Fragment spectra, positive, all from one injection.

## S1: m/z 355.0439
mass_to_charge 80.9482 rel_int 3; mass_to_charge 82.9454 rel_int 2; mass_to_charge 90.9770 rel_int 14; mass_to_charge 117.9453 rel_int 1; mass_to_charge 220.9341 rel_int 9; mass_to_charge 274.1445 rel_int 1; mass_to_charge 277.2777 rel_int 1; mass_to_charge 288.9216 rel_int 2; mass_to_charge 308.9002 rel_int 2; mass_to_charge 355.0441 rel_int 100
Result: Reads as inorganic or metal-containing ion. tR 202 s.

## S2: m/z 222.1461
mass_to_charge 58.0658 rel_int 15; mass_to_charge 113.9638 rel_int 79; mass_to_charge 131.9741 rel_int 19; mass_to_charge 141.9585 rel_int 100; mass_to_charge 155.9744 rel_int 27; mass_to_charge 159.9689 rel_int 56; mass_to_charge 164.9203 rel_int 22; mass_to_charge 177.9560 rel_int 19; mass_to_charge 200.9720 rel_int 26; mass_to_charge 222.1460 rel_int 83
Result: Ion formula C11H21NNaO2+; adduct and structure open. Another ion of the same compound would help confirm this. Much of the strong signal is not assigned to this ion. tR 204 s.

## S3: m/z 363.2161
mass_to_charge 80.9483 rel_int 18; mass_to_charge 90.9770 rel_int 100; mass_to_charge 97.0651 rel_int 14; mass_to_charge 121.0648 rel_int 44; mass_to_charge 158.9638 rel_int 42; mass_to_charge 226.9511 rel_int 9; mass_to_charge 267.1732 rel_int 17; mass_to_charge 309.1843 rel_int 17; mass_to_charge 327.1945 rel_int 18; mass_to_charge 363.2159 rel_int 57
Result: [M+H]+ of C21H30O5; best candidate, uncertain: Hydrocortisone, CC12CCC(=O)C=C1CCC1C2C(O)CC2(C)C1CCC2(O)C(=O)CO. tR 206 s.

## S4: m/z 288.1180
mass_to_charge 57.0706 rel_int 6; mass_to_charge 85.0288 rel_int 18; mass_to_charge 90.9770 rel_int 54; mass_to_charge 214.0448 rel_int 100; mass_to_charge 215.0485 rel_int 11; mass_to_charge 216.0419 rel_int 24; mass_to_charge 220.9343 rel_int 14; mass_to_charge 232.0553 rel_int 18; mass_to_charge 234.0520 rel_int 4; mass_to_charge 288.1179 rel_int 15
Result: Losses from the precursor: C4H8 to 232.0553. Low-mass fragments fit 85.0288 C4H5O2+. tR 210 s.

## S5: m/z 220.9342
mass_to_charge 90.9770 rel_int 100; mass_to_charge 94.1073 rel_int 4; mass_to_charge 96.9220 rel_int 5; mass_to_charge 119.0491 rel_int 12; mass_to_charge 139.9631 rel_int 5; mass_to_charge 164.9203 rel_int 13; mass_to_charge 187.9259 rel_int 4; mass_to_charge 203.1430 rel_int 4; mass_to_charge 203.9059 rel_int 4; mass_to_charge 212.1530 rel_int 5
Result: Reads as inorganic or metal-containing ion. A better scan would help confirm this. tR 211 s.

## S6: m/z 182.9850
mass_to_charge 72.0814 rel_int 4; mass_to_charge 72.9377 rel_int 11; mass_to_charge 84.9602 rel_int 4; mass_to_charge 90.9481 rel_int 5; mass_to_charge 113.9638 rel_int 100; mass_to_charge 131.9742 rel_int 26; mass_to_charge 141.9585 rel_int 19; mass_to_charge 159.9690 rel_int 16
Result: Reads as inorganic or metal-containing ion. tR 213 s.

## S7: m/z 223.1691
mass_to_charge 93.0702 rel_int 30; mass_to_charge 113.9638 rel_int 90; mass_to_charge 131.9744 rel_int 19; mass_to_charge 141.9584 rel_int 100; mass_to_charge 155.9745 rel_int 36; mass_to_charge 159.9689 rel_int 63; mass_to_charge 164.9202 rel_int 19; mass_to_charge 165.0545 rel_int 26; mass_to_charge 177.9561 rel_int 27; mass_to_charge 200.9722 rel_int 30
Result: C14H23O2+; most likely C14H22O2 as [M+H]+. No structure assigned. Much of the strong signal is not assigned to this ion. tR 215 s.

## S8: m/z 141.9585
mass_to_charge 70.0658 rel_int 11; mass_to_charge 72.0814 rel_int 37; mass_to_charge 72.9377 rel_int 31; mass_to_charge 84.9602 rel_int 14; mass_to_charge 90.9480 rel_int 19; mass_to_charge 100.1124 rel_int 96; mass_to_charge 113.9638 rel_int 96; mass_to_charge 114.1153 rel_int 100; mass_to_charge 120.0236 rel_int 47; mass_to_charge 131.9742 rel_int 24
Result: Reads as inorganic or metal-containing ion. tR 216 s.

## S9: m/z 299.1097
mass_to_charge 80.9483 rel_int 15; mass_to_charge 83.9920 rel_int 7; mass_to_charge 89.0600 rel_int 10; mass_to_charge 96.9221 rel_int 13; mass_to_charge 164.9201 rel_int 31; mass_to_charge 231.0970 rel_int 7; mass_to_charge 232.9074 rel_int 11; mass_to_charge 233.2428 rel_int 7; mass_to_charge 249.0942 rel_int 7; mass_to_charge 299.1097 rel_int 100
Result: Ion formula C12H20NaO7+; adduct and structure open. Another ion of the same compound would help confirm this. tR 217 s.

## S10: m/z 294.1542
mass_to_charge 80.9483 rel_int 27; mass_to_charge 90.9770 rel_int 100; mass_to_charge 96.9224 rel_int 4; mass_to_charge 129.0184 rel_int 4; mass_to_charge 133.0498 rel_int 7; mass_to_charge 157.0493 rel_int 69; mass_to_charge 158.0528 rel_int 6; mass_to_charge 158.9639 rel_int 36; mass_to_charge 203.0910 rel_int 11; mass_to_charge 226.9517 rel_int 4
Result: Ion formula C12H24NO7+; adduct and structure open. Much of the strong signal is not assigned to this ion. tR 217 s.

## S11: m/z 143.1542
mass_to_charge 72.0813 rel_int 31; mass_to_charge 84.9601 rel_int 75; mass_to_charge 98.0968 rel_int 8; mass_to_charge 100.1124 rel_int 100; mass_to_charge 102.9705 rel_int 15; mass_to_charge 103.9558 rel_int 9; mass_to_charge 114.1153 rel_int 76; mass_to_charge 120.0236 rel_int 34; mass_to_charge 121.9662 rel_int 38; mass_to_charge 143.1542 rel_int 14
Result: C8H19N2+; most likely C8H18N2 as [M+H]+. No structure assigned. tR 217 s.
Peak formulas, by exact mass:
  m/z 143.1542 C8H19N2+ (precursor)
  m/z 100.1124 C6H14N+ (loss of C2H5N)
  m/z 98.0968 C6H12N+ (loss of C2H7N)
  m/z 72.0813 C4H10N+ (loss of C4H9N)

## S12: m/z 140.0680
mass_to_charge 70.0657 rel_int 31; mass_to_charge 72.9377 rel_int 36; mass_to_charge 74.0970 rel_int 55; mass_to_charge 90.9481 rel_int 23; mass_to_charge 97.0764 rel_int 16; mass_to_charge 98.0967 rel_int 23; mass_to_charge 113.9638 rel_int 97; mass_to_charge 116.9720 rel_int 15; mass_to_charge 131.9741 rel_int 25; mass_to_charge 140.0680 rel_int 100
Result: Not annotated. tR 218 s.

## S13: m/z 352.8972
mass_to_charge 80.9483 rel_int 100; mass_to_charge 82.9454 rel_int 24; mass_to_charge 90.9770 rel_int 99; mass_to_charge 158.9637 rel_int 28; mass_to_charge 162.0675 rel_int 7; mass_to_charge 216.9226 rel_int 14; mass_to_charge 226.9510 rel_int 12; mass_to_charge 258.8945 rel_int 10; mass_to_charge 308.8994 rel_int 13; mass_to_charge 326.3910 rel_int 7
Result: Reads as inorganic or metal-containing ion. tR 219 s.

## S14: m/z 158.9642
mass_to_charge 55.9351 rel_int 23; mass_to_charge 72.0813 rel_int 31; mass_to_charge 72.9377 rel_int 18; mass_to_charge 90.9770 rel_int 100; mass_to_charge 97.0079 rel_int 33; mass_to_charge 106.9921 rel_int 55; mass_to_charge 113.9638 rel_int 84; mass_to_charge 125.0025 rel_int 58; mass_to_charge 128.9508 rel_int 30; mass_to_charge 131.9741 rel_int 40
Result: Reads as inorganic or metal-containing ion. A better scan would help confirm this. tR 219 s.

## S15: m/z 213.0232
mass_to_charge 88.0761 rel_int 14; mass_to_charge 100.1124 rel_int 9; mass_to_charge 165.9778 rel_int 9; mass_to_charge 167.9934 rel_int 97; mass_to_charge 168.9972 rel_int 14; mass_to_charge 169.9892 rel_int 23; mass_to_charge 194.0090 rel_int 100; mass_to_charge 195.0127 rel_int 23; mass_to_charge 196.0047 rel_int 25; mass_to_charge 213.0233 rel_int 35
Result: [M+H]+ of C9H9NOS2; best candidate, uncertain: 2-(1,3-benzothiazol-2-ylsulfanyl)ethanol, OCCSc1nc2ccccc2s1. What was isolated is the M+1 isotope of that ion. tR 220 s.

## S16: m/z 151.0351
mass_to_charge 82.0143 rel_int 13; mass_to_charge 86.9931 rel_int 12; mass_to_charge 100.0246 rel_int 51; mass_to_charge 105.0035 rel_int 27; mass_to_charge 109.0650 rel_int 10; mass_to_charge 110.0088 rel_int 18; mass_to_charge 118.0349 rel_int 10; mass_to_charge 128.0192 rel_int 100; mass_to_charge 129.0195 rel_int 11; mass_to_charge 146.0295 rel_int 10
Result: Likely magnesium adduct ion: MgC5H7N2O2+. tR 221 s.

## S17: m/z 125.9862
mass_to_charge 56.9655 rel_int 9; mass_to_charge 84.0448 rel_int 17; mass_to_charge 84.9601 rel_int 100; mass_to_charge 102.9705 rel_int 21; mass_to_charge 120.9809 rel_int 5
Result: Likely calcium adduct ion: CaC3H4NO2+. tR 221 s.

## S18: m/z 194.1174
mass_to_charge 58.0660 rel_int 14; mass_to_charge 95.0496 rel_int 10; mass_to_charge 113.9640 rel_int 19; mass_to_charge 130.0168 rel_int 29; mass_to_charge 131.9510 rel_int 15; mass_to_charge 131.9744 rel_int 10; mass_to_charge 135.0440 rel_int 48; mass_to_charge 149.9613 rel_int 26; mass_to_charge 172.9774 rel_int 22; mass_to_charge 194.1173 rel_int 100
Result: Tentative composition C11H16NO2+. A better scan would help confirm this. tR 222 s.

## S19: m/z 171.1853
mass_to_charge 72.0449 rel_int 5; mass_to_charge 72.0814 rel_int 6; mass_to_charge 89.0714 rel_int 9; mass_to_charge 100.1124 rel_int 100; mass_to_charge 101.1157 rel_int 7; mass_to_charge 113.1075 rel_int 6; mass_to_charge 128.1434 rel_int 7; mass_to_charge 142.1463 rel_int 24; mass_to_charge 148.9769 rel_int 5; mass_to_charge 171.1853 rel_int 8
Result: C10H23N2+; most likely C10H22N2 as [M+H]+. No structure assigned. tR 223 s.
Peak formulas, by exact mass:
  m/z 171.1853 C10H23N2+ (precursor)
  m/z 128.1434 C8H18N+ (loss of C2H5N)
  m/z 113.1075 C6H13N2+ (loss of C4H10)
  m/z 100.1124 C6H14N+ (loss of C4H9N)
  m/z 72.0814 C4H10N+ (loss of C6H13N)
Possible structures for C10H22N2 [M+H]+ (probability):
  N,N,N',N'-tetraethylethene-1,2-diamine, CCN(C=CN(CC)CC)CC: 0.17
  other: 0.83

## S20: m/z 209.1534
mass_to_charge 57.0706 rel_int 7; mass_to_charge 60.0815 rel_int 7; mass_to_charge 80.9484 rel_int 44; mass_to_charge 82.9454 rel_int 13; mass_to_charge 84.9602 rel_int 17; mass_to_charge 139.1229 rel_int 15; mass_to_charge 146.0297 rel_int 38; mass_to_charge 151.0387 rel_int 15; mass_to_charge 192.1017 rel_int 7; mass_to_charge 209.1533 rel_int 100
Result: Ion formula C13H21O2+; adduct and structure open. A better scan would help confirm this. Much of the strong signal is not assigned to this ion. tR 224 s.

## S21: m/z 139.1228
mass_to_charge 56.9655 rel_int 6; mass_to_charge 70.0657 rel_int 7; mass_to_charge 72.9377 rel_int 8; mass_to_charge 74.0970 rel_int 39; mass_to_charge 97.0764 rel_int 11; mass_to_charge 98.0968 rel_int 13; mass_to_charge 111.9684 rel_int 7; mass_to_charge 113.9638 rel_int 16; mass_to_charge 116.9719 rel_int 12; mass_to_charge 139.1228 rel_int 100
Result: Tentative composition C8H15N2+. The call may need more than this one scan. tR 224 s.
Peak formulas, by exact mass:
  m/z 139.1228 C8H15N2+ (precursor)
  m/z 98.0968 C6H12N+ (loss of C2H3N)
  m/z 97.0764 C5H9N2+ (loss of C3H6)
  m/z 74.0970 C4H12N+ (loss of C4H3N)
  m/z 70.0657 C4H8N+ (loss of C4H7N)

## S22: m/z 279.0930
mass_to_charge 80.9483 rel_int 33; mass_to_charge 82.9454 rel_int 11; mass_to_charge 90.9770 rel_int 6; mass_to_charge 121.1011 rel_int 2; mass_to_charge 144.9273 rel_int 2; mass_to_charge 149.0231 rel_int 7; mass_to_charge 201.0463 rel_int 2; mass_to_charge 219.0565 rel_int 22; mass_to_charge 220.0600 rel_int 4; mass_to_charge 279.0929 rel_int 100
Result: Ion formula C18H16OP+; adduct and structure open. A better scan would help confirm this. tR 225 s.

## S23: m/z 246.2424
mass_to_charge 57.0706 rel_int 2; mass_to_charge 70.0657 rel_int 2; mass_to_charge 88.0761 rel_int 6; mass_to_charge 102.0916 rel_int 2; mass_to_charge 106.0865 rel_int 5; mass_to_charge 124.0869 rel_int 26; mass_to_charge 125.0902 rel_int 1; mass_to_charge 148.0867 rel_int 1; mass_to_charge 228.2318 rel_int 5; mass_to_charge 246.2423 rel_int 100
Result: Ion formula C14H32NO2+; adduct and structure open. tR 226 s.

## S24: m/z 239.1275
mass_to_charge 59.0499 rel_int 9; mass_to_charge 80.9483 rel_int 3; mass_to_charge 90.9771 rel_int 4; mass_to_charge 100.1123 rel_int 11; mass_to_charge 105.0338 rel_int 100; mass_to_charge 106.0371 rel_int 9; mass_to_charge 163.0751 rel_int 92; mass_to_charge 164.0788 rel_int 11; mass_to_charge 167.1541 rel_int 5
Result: C13H19O4+; most likely C13H18O4 as [M+H]+. No structure assigned. A better scan would help confirm this. tR 227 s.
Peak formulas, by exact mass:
  m/z 163.0751 C10H11O2+ (loss of C3H8O2)
  m/z 105.0338 C7H5O+
  m/z 59.0499 C3H7O+
Possible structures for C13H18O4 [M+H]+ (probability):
  1-(1-hydroxypropan-2-yloxy)propan-2-yl benzoate, CC(CO)OCC(C)OC(=O)c1ccccc1: 0.04
  3-(3-hydroxypropoxy)propyl benzoate, O=C(OCCCOCCCO)c1ccccc1: 0.03
  1-(2-hydroxypropoxy)propan-2-yl benzoate, CC(O)COCC(C)OC(=O)c1ccccc1: 0.03
  other: 0.90

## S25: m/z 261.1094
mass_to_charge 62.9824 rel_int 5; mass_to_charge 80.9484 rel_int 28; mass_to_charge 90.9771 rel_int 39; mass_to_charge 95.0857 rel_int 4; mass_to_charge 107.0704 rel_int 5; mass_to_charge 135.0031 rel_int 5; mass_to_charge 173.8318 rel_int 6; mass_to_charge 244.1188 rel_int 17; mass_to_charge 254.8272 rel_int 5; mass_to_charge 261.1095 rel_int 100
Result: Ion formula C13H18NaO4+; adduct and structure open. Another ion of the same compound would help confirm this. tR 227 s.

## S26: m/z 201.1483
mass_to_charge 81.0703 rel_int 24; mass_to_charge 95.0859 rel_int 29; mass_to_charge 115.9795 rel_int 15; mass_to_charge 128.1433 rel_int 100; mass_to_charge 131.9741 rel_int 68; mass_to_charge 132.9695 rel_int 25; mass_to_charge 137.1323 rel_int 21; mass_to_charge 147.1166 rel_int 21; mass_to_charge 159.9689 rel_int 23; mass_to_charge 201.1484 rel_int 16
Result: C11H21O3+; most likely C11H20O3 as [M+H]+. No structure assigned. Much of the strong signal is not assigned to this ion. tR 227 s.

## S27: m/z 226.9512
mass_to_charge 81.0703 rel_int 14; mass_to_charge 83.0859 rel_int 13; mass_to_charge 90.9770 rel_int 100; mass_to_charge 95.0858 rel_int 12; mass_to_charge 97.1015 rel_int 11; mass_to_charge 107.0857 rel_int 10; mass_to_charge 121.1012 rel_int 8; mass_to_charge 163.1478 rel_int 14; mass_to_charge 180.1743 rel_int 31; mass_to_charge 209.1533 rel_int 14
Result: Likely salt cluster ion: C3HO4F3Na3+. A better scan would help confirm this. tR 227 s.

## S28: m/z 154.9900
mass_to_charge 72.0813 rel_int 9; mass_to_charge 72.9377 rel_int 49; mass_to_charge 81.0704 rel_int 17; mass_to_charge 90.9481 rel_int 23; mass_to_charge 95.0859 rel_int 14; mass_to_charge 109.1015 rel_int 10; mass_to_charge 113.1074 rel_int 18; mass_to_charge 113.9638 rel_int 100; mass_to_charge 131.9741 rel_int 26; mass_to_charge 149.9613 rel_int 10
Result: Likely iron adduct ion: FeC4H7N2O+. tR 228 s.

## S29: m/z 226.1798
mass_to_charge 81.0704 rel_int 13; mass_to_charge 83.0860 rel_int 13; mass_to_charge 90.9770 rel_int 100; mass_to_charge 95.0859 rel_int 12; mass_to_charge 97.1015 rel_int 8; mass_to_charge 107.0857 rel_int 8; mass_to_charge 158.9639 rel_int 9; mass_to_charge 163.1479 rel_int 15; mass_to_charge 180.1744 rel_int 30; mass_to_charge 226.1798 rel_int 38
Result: Tentative composition C13H24NO2+. tR 228 s.

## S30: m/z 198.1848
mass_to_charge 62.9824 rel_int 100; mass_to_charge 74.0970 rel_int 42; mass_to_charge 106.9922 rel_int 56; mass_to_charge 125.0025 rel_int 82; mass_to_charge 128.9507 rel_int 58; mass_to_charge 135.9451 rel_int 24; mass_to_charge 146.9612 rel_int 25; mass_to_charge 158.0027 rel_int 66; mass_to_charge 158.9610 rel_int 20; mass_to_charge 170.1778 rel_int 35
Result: Ion formula C12H24NO+; adduct and structure open. A better scan would help confirm this. Much of the strong signal is not assigned to this ion. tR 229 s.

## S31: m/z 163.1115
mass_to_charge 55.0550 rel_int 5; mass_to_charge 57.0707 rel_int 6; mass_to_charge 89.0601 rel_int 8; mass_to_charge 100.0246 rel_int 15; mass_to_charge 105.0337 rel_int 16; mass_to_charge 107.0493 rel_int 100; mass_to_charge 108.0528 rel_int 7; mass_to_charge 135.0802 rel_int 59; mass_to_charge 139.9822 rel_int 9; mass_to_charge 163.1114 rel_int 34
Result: Ion formula C11H15O+; adduct and structure open. A better scan would help confirm this. tR 234 s.
Peak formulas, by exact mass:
  m/z 163.1114 C11H15O+ (precursor)
  m/z 135.0802 C9H11O+ (loss of C2H4)
  m/z 107.0493 C7H7O+ (loss of C4H8)
  m/z 105.0337 C7H5O+ (loss of C4H10)
  m/z 57.0707 C4H9+
  m/z 55.0550 C4H7+

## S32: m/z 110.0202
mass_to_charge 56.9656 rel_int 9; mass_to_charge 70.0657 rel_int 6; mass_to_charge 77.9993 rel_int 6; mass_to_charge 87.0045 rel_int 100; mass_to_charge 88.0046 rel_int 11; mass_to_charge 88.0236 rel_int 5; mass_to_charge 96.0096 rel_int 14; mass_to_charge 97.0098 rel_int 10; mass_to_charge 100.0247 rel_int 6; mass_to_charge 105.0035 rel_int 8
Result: Likely magnesium adduct ion: MgC2H4N3O+. tR 235 s.

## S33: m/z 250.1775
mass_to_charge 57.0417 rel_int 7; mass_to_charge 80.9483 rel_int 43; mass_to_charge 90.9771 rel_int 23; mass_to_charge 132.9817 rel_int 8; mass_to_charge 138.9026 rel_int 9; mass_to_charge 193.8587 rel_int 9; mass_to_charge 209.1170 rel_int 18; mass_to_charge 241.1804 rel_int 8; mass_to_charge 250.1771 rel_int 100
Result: Ion formula C13H25NNaO2+; adduct and structure open. Another ion of the same compound would help confirm this. tR 236 s.

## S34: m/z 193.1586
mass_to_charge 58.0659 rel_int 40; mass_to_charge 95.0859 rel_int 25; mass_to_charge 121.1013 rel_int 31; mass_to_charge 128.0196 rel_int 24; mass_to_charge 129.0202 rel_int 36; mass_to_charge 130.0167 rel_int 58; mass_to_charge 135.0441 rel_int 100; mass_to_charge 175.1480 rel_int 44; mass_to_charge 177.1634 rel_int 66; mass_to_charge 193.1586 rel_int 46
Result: Ion formula C13H21O+; adduct and structure open. Much of the strong signal is not assigned to this ion. tR 242 s.

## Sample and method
Organism: Homo sapiens
Mass spectrometer: Q Exactive
Material: blood plasma
Dataset: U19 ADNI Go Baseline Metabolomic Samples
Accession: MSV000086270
